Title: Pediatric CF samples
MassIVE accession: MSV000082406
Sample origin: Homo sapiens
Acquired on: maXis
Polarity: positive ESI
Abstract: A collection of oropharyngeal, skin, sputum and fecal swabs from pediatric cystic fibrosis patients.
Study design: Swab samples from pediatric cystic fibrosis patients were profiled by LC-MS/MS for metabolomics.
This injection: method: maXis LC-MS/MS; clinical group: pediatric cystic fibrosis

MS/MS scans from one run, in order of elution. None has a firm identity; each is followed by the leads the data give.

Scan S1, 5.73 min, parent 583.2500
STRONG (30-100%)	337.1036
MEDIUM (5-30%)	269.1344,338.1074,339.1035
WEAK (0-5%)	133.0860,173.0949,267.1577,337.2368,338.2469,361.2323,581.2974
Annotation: Ion formula probably C30H40NaO10+. This scan alone may not settle the call. Estimated probability 0.79.
Peaks: 339.1035 C14H20NaO8+; 337.2368 C20H33O4+; 337.1036 C18H18NaO5+; 269.1344 C12H22NaO5+

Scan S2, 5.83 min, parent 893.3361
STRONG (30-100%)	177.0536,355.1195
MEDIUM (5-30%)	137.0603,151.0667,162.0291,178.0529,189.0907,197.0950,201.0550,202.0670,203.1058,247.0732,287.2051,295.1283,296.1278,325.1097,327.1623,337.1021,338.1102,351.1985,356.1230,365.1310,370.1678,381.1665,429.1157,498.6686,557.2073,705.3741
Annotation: C50H53O15+; most likely C50H52O15 as [M+H]+. No structure assigned. This scan alone may not settle the call. Estimated probability 0.75.
Peaks: 429.1157 C22H21O9+; 381.1665 C23H25O5+; 365.1310 C29H17+; 351.1985 C16H31O8+; 327.1623 C13H27O9+; 203.1058 C13H15O2+; 201.0550 C12H9O3+; 197.0950 C14H13O+; 189.0907 C12H13O2+; 177.0536 C10H9O3+; 137.0603 C8H9O2+

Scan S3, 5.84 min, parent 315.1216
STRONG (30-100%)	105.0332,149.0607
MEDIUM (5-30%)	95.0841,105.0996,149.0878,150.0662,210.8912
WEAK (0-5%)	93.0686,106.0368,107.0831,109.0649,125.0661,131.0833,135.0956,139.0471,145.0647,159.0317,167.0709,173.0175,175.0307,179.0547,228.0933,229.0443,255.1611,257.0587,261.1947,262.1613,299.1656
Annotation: Ion formula C18H19O5+; adduct and structure open. This scan alone may not settle the call.

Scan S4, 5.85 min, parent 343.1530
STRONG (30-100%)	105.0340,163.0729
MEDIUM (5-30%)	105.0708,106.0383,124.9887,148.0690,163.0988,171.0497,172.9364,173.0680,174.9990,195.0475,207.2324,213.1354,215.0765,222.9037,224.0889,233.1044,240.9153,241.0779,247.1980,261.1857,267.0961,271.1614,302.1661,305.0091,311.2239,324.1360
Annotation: [M+H]+ of C20H22O5; probably Di(propylene glycol) dibenzoate, CC(COCC(C)OC(=O)c1ccccc1)OC(=O)c1ccccc1 or a near isomer. Much of the strong signal is not assigned to this ion.

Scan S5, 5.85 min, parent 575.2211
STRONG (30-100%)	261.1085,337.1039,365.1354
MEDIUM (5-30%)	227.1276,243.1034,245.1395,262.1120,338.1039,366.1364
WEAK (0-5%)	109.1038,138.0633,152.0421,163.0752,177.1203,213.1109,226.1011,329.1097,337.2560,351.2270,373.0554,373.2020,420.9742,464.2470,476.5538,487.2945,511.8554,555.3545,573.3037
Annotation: C31H36NaO9+; most likely C31H36O9 as [M+Na]+. No structure assigned. Estimated probability 0.76.
Peaks: 337.1039 C18H18NaO5+; 261.1085 C13H18NaO4+; 227.1276 C12H19O4+; 213.1109 C11H17O4+

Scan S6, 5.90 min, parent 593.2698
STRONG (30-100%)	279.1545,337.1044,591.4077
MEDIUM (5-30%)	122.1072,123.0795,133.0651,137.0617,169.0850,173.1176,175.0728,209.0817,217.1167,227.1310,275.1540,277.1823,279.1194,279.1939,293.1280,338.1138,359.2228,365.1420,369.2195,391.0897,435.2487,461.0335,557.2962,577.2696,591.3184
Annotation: Ion formula probably C32H42NaO9+. Estimated probability 0.61.
Peaks: 435.2487 C26H36NaO4+; 338.1138 C20H18O5+•; 279.1939 C17H27O3+; 279.1545 C14H24NaO4+; 279.1194 C13H20NaO5+; 175.0728 C9H12NaO2+; 173.1176 C9H17O3+; 169.0850 C9H13O3+; 133.0651 C9H9O+; 123.0795 C8H11O+

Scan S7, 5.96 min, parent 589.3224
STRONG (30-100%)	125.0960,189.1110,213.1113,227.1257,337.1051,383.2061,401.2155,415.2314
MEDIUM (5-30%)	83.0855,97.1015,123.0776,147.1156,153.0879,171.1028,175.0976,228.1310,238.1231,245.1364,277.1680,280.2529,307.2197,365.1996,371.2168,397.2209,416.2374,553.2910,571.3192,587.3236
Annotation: Ion formula probably C29H49O12+. Estimated probability 0.81.
Peaks: 415.2314 C21H35O8+; 401.2155 C20H33O8+; 397.2209 C21H33O7+; 383.2061 C20H31O7+; 245.1364 C12H21O5+; 213.1113 C11H17O4+; 189.1110 C9H17O4+; 147.1156 C11H15+; 125.0960 C8H13O+; 97.1015 C7H13+; 83.0855 C6H11+

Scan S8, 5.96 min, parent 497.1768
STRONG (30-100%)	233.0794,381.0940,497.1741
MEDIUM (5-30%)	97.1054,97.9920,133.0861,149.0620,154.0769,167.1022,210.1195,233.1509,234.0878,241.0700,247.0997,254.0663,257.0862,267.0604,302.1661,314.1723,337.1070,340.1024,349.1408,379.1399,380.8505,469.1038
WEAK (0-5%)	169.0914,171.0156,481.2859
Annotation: Ion formula probably C25H30NaO9+. Estimated probability 0.60.
Peaks: 497.1741 C25H30NaO9+ (precursor); 381.0940 C19H18NaO7+; 337.1070 C20H17O5+; 257.0862 C8H17O9+; 241.0700 C11H13O6+; 234.0878 C13H14O4+•; 233.1509 C13H22NaO2+; 233.0794 C13H13O4+; 133.0861 C6H13O3+

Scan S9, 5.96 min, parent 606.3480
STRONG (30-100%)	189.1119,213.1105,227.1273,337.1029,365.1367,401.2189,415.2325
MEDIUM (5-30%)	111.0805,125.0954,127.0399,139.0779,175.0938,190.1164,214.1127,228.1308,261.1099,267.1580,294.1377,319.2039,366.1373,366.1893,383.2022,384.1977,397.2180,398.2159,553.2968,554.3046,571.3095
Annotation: Ion formula probably C29H52NO12+.
Peaks: 571.3095 C29H47O11+; 554.3046 C29H46O10+•; 553.2968 C29H45O10+; 415.2325 C21H35O8+; 398.2159 C20H32NO7+; 319.2039 C23H27O+; 267.1580 C15H23O4+; 227.1273 C12H19O4+; 213.1105 C11H17O4+; 189.1119 C9H17O4+; 125.0954 C8H13O+; 111.0805 C7H11O+

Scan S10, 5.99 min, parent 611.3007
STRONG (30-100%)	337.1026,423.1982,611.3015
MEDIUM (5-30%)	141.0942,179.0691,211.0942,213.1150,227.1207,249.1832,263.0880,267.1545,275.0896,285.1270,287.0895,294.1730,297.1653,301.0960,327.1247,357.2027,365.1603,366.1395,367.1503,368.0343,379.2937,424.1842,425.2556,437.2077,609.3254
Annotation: Ion formula C29H48NaO12+; adduct and structure open. This scan alone may not settle the call.

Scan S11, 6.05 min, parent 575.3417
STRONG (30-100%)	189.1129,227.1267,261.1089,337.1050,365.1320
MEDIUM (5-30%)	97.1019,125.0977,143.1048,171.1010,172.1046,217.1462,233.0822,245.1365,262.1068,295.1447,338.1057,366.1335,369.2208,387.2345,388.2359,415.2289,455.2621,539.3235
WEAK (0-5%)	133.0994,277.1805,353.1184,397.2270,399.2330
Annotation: Ion formula probably C29H51O11+. This scan alone may not settle the call. Much of the strong signal is not assigned to this ion.

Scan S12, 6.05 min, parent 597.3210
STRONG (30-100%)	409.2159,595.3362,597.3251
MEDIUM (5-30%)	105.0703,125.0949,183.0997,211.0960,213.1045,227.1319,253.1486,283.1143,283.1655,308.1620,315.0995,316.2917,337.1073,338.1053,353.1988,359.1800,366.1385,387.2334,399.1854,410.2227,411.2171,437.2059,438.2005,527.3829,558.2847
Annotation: Ion formula C29H50NaO11+; adduct and structure open. This scan alone may not settle the call.

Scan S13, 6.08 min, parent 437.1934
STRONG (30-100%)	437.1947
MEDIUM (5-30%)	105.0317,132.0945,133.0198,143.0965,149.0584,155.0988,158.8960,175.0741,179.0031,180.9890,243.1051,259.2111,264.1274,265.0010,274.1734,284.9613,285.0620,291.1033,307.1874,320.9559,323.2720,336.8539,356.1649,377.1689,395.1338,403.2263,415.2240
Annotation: Ion formula probably C24H30NaO6+. This scan alone may not settle the call.

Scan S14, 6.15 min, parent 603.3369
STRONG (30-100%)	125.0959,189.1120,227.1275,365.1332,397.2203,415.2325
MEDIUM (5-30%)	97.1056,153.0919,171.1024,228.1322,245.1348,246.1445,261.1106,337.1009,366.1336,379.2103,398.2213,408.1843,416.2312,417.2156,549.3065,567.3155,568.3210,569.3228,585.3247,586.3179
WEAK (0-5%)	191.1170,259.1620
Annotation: Ion formula probably C30H51O12+.
Peaks: 585.3247 C30H49O11+; 568.3210 C30H48O10+•; 567.3155 C30H47O10+; 549.3065 C30H45O9+; 415.2325 C21H35O8+; 397.2203 C21H33O7+; 379.2103 C21H31O6+; 261.1106 C15H17O4+; 227.1275 C12H19O4+; 189.1120 C9H17O4+; 125.0959 C8H13O+

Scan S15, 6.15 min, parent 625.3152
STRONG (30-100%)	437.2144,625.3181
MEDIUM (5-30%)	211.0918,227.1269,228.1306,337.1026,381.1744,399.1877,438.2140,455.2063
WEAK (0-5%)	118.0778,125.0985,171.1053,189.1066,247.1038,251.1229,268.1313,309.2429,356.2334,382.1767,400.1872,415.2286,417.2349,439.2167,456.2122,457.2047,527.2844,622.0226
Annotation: Ion formula probably C30H50NaO12+.
Peaks: 625.3181 C30H50NaO12+ (precursor); 527.2844 C27H43O10+; 455.2063 C17H36NaO12+; 415.2286 C19H36NaO8+; 381.1744 C16H29O10+; 309.2429 C19H33O3+; 227.1269 C12H19O4+
